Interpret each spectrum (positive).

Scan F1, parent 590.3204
104.1069;1.000 (C5H14NO+)
531.2496;0.207 (C27H41NaO7P+ (loss of C3H9N))
146.9819;0.194 (C2H5NaO4P+)
343.1643;0.193 (C15H29NaO5P+)
86.0965;0.188 (C5H12N+)
301.1532;0.181 (C13H27NaO4P+)
180.1044;0.155
209.1325;0.120 (C16H17+)
532.2635;0.069
184.0760;0.069 (C12H10NO+)
79.0551;0.050 (C6H7+)
476.2534;0.031
105.1111;0.029
67.0550;0.029
Result: Likely the lipid LPC 22:6 (C30H50NO7P, [M+Na]+). This ion alone may not settle the call. Confidence 0.75. Retention 5.1 min.

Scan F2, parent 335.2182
335.2188;1.000 (C18H32NaO4+ (precursor))
126.0220;0.571
89.0597;0.568
71.0864;0.468 (C5H11+)
201.1641;0.362 (C15H21+)
85.1013;0.348 (C6H13+)
57.0704;0.346 (C4H9+)
81.0700;0.342 (C6H9+)
93.0700;0.256 (C7H9+)
95.0865;0.250 (C7H11+)
109.1026;0.234
133.0863;0.224
159.1167;0.203 (C12H15+)
105.0709;0.200
Result: Ion formula probably C18H32NaO4+. A better scan would help confirm this. Confidence 0.66. Retention 5.1 min.

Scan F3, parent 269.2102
155.1067;1.000 (C9H15O2+)
125.0962;0.257 (C8H13O+)
81.0700;0.252 (C6H9+)
95.0855;0.240 (C7H11+)
251.2002;0.211 (C16H27O2+ (loss of H2O))
141.1276;0.198 (C9H17O+)
109.1012;0.190 (C8H13+)
223.2093;0.157
121.1012;0.156 (C9H13+)
156.1098;0.136
67.0546;0.130 (C5H7+)
135.1170;0.129 (C10H15+)
107.0867;0.113
85.1012;0.108 (C6H13+)
Result: A weak lead: FA 16:2;O, C16H28O3, [M+H]+. Confidence 0.54. Retention 5.2 min.

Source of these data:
Sample origin: Mus musculus
Acquired on: Q Exactive
This injection: treatment: intermittent hypoxia and hypercapnia; health: obstructive sleep apnea model; material: feces; time: age 12.5 weeks; method: RPLC positive mode Q Exactive; genotype: Ldlr knockout; medium: high-fat diet
Study: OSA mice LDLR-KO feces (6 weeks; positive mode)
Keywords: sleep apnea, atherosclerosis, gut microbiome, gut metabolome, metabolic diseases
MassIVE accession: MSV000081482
